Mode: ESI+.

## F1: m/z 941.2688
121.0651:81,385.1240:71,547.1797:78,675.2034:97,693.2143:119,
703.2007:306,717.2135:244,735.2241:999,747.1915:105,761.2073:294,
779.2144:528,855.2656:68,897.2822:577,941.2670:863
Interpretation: Ion formula probably C43H50NaO22+. Estimated probability 0.74. Observed at 339 s.
Fragment ions: m/z 941.2670 C43H50NaO22+ (precursor) | m/z 897.2822 C42H50NaO20+ loss of CO2 | m/z 779.2144 C37H40NaO17+ | m/z 761.2073 C37H38NaO16+ | m/z 747.1915 C36H36NaO16+ | m/z 735.2241 C36H40NaO15+ | m/z 717.2135 C36H38NaO14+ | m/z 693.2143 C34H38NaO14+ | m/z 675.2034 C34H36NaO13+ | m/z 121.0651 C8H9O+

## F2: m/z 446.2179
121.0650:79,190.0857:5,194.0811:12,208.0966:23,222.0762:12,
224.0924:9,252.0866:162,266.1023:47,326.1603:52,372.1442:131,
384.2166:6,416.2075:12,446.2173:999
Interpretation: Tentative formulas, best first: C24H32NO7+ 0.89. If C24H32NO7+: fragment formulas: 416.2075 C23H30NO6+, 372.1442 C20H22NO6+, 326.1603 C16H24NO6+, 266.1023 C13H16NO5+, 252.0866 C12H14NO5+, 224.0924 C11H14NO4+, 222.0762 C11H12NO4+, 208.0966 C11H14NO3+, 194.0811 C10H12NO3+, 121.0650 C8H9O+. Observed at 327 s.

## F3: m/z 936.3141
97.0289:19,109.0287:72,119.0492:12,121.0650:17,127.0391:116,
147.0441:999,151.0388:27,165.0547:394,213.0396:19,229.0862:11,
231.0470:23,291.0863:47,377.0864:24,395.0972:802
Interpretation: Ion C43H54NO22+, likely [M+NH4]+ of C43H50O22; structure open. Estimated probability 0.88. Observed at 339 s.
Fragment ions: m/z 395.0972 C18H19O10+ | m/z 291.0863 C15H15O6+ | m/z 165.0547 C9H9O3+ | m/z 147.0441 C9H7O2+ | m/z 127.0391 C6H7O3+ | m/z 109.0287 C6H5O2+

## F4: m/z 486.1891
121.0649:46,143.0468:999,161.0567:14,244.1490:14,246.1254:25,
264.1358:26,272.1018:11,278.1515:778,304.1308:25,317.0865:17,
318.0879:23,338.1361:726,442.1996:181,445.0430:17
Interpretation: Tentative formulas, best first: C22H33NO9P+ 0.48; C27H29NNaO6+ 0.31. Precursor loses CO2 to 442.1996. Observed at 335 s.

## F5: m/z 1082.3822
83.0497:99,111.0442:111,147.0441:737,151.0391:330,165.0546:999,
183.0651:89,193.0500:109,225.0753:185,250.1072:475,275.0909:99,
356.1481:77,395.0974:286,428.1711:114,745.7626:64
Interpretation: By mass alone: 111.0442 C6H7O2+, 83.0497 C5H7O+. Observed at 340 s.

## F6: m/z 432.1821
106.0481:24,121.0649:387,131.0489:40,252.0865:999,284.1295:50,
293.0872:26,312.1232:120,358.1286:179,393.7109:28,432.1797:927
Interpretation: Tentative formulas, best first: C23H27FNO6+ 0.18. By mass alone: 121.0649 C8H9O+. Observed at 334 s.

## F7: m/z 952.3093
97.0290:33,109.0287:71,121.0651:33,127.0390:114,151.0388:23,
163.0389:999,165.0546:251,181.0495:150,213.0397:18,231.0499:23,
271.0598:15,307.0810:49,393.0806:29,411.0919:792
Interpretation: By mass alone: 127.0390 C6H7O3+, 109.0287 C6H5O2+. Observed at 326 s.

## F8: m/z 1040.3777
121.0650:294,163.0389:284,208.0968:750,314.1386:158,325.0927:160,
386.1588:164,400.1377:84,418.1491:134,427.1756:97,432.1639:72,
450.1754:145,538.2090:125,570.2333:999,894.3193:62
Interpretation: By mass alone: 121.0650 C8H9O+. Observed at 332 s.

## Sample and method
Species: Osmanthus fragrans
Instrument: Orbitrap Fusion
Study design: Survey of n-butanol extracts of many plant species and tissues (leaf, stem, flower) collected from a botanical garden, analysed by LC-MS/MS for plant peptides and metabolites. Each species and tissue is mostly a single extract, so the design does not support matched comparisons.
Material: leaf
Setting: botanical garden, adult live plants
Title: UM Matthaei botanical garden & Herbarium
Tags: Plant peptides
MassIVE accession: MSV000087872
